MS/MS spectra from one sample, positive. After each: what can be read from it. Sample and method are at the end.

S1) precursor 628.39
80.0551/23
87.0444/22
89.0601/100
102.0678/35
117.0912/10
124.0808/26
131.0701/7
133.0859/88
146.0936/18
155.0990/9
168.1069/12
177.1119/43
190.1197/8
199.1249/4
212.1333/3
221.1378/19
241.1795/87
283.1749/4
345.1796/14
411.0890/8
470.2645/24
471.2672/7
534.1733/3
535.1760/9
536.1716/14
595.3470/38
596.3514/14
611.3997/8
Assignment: By mass alone: 133.0859 C6H13O3+, 131.0701 C6H11O3+, 117.0912 C6H13O2+, 89.0601 C4H9O2+, 87.0444 C4H7O2+. Possible markers: 133.0859 (polyethylene glycol unit), 89.0601 (polyethylene glycol unit). Formula: undetermined. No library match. Eluted at 5.4 min.

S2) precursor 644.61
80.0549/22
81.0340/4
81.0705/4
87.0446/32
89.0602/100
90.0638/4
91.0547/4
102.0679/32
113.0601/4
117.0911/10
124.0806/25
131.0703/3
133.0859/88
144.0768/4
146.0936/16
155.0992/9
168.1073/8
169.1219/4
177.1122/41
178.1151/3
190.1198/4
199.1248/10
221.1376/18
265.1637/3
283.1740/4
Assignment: By mass alone: 133.0859 C6H13O3+, 117.0911 C6H13O2+, 89.0602 C4H9O2+, 87.0446 C4H7O2+. Possible markers: 133.0859 (polyethylene glycol unit), 89.0602 (polyethylene glycol unit). Formula: undetermined. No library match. Eluted at 5.4 min.

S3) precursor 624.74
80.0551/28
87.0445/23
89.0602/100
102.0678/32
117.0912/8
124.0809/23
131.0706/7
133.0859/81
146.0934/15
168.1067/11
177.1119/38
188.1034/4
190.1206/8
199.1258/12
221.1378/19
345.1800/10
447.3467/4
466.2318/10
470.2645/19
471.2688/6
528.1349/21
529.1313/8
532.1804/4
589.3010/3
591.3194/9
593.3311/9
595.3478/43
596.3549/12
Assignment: By mass alone: 133.0859 C6H13O3+, 131.0706 C6H11O3+, 117.0912 C6H13O2+, 89.0602 C4H9O2+, 87.0445 C4H7O2+. Possible markers: 133.0859 (polyethylene glycol unit), 89.0602 (polyethylene glycol unit). Formula: undetermined. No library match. Eluted at 5.4 min.

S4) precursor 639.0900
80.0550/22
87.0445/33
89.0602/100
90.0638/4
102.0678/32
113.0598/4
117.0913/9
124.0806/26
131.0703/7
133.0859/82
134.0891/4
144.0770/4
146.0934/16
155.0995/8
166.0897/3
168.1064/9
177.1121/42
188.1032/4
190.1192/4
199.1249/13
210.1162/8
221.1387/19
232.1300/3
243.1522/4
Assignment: By mass alone: 133.0859 C6H13O3+, 131.0703 C6H11O3+, 117.0913 C6H13O2+, 89.0602 C4H9O2+, 87.0445 C4H7O2+. Possible markers: 133.0859 (polyethylene glycol unit), 89.0602 (polyethylene glycol unit). Formula: undetermined. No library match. Eluted at 5.4 min.

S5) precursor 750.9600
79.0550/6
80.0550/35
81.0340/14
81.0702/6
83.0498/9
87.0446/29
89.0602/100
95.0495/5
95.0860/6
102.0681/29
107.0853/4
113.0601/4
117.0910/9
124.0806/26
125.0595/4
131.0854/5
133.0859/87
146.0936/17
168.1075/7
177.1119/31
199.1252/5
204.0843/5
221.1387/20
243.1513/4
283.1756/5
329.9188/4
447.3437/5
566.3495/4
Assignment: By mass alone: 133.0859 C6H13O3+, 117.0910 C6H13O2+, 95.0860 C7H11+, 95.0495 C6H7O+, 89.0602 C4H9O2+, 87.0446 C4H7O2+, 83.0498 C5H7O+, 81.0702 C6H9+, 81.0340 C5H5O+, 79.0550 C6H7+. Possible markers: 133.0859 (polyethylene glycol unit), 89.0602 (polyethylene glycol unit). Formula: undetermined. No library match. Eluted at 5.4 min.

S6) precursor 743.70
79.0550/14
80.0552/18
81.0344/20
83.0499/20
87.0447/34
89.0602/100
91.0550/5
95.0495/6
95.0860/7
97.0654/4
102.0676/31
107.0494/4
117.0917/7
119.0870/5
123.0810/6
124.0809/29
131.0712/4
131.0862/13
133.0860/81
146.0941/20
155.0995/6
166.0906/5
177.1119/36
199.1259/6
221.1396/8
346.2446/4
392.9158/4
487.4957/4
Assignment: By mass alone: 133.0860 C6H13O3+, 131.0862 C10H11+, 123.0810 C8H11O+, 117.0917 C6H13O2+, 95.0860 C7H11+, 95.0495 C6H7O+, 89.0602 C4H9O2+, 87.0447 C4H7O2+. Possible markers: 133.0860 (polyethylene glycol unit), 89.0602 (polyethylene glycol unit). Formula: undetermined. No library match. Eluted at 5.4 min.

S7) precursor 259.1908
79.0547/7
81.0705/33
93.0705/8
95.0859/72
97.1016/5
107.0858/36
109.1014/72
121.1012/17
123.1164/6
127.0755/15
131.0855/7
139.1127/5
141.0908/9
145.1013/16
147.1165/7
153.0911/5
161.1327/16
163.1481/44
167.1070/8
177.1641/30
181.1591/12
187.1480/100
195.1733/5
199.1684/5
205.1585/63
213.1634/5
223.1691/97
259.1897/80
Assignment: By mass alone: 141.0908 C8H13O2+, 127.0755 C7H11O2+, 123.1164 C9H15+, 109.1014 C8H13+, 95.0859 C7H11+, 81.0705 C6H9+. Formula: undetermined. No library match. Eluted at 5.4 min.

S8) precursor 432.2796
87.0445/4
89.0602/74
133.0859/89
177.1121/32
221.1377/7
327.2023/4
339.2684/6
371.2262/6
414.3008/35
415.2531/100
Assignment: By mass alone: 133.0859 C6H13O3+, 89.0602 C4H9O2+. Possible markers: 133.0859 (polyethylene glycol unit), 89.0602 (polyethylene glycol unit). Formula: undetermined. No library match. Eluted at 5.4 min.

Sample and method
Organism: Homo sapiens
Instrument: Q Exactive
Study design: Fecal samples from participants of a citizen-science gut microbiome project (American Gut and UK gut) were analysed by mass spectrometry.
Material: feces
Method: Q Exactive
Data set: AMG SeedGrant
Accession: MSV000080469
